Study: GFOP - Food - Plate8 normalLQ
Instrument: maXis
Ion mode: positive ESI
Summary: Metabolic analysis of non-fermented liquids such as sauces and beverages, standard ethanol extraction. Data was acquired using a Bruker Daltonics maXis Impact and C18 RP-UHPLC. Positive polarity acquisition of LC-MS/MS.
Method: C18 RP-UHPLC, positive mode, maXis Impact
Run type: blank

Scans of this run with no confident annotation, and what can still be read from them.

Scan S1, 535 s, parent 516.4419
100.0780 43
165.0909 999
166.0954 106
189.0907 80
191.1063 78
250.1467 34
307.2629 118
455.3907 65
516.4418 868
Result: Candidate ion formulas, none certain: C33H58NO3+ 0.83. The first would be C33H57NO3 as [M+H]+. Under C33H58NO3+: fragments: 455.3907 C31H51O2+, 191.1063 C12H15O2+, 189.0907 C12H13O2+, 165.0909 C10H13O2+.

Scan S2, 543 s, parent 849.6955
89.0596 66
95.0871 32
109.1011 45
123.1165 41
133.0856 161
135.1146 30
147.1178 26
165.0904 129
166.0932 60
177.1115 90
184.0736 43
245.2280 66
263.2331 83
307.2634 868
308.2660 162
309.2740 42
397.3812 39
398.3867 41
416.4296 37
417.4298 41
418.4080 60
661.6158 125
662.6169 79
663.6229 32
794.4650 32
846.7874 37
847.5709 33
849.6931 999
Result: Fragments with one fitting formula: 109.1011 C8H13+, 89.0596 C4H9O2+.

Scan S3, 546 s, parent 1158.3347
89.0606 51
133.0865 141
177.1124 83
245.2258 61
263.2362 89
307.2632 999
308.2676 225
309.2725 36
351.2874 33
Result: Fragments with one fitting formula: 89.0606 C4H9O2+.

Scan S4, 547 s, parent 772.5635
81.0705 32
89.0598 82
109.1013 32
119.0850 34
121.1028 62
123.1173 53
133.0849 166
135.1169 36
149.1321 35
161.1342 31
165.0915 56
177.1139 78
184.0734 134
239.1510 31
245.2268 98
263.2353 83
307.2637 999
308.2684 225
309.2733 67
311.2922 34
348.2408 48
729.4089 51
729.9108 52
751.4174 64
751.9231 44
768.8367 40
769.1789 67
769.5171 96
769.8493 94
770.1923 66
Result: Fragments with one fitting formula: 123.1173 C9H15+, 89.0598 C4H9O2+.

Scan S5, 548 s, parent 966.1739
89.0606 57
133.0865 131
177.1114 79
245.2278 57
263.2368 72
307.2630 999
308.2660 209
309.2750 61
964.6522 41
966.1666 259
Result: Fragments with one fitting formula: 89.0606 C4H9O2+.

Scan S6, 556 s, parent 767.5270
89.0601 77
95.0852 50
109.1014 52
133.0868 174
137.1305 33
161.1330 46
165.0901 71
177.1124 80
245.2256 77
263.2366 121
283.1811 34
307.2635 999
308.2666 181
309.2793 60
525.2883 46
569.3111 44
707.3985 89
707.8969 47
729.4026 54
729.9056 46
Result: Fragments with one fitting formula: 109.1014 C8H13+, 89.0601 C4H9O2+.

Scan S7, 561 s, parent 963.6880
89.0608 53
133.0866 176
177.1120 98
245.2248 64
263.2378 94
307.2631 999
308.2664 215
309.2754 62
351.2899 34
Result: Tentative composition C54H95N2O12+.

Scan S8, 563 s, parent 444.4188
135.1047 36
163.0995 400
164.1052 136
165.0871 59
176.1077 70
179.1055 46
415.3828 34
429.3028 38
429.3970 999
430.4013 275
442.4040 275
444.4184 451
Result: Candidate ion formulas, none certain: C30H54NO+ 0.66. The first would be C30H53NO as [M+H]+.

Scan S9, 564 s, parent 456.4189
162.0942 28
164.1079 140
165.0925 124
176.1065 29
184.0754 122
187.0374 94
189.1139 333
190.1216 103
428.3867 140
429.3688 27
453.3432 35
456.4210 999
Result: Neutral losses: C2H4 to 428.3867. Candidate ion formulas, none certain: C31H54NO+ 0.67. The first would be C31H53NO as [M+H]+. Under C31H54NO+: main product ions: 428.3867 C29H50NO+, 190.1216 C12H16NO+, 176.1065 C11H14NO+, 164.1079 C10H14NO+.

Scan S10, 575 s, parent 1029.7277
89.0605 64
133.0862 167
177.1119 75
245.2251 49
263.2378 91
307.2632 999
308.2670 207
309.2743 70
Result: Fragments with one fitting formula: 89.0605 C4H9O2+.

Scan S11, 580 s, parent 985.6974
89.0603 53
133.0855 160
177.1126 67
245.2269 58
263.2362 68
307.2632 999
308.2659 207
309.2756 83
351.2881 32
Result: Tentative composition C58H97O12+.

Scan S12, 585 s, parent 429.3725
137.0980 52
149.0963 39
151.0757 31
163.1108 41 C11H15O+
164.0823 99
165.0574 58
165.0912 999 C10H13O2+
166.0951 103
167.0699 115
177.0906 51 C11H13O2+
179.1052 36
191.1075 39
205.1221 93 C13H17O2+
429.3754 48 C29H49O2+ precursor
Result: C29H49O2+; most likely C29H48O2 as [M+H]+. No structure assigned.
Possible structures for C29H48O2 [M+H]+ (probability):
  Cc1c(C)c2c(c(C)c1O)CCC(C)(C=CCC(C)CCCC(C)CCCC(C)C)O2, p=19%
  Cc1c(C)c2c(c(C)c1O)CCC(C)(CCCC(C)CCCC(C)CCC1CC1C)O2, p=5%
  C=C(C)C(CCC(C)CCCC(C)C)CCC1(C)CCc2c(C)c(O)c(C)c(C)c2O1, p=4%
  CCCCCCCCCCCCCC=CCC1(C)CCc2c(C)c(O)c(C)c(C)c2O1, p=3%
  other, p=69%

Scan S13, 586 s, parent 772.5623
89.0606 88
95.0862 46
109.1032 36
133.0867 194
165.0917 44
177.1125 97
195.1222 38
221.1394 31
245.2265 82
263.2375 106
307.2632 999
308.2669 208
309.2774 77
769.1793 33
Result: Fragments with one fitting formula: 89.0606 C4H9O2+.

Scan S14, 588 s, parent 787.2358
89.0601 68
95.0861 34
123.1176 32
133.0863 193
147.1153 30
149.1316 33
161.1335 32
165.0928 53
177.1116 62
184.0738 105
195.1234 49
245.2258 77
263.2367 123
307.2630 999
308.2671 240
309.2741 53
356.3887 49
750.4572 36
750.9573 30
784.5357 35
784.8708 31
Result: Fragments with one fitting formula: 89.0601 C4H9O2+.

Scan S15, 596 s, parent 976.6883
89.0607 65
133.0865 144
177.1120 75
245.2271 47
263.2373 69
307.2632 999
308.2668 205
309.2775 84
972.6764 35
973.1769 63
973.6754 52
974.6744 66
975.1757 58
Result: Fragments with one fitting formula: 89.0607 C4H9O2+.

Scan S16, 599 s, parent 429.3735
137.0966 39
149.0954 64 C10H13O+
163.1102 35
164.0831 42
165.0911 999 C10H13O2+
166.0945 114
167.0703 46
177.0909 75 C11H13O2+
191.1070 65 C12H15O2+
205.1222 217 C13H17O2+
429.3745 66 C29H49O2+ precursor
Result: C29H49O2+; most likely C29H48O2 as [M+H]+. No structure assigned. Likely class: Prenol lipids.
Possible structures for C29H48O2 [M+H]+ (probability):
  Cc1c(C)c2c(c(C)c1O)CCC(C)(C=CCC(C)CCCC(C)CCCC(C)C)O2, p=19%
  Cc1c(C)c2c(c(C)c1O)CCC(C)(CCCC(C)CCCC(C)CCC1CC1C)O2, p=5%
  C=C(C)C(CCC(C)CCCC(C)C)CCC1(C)CCc2c(C)c(O)c(C)c(C)c2O1, p=4%
  CCCCCCCCCCCCCC=CCC1(C)CCc2c(C)c(O)c(C)c(C)c2O1, p=3%
  other, p=69%
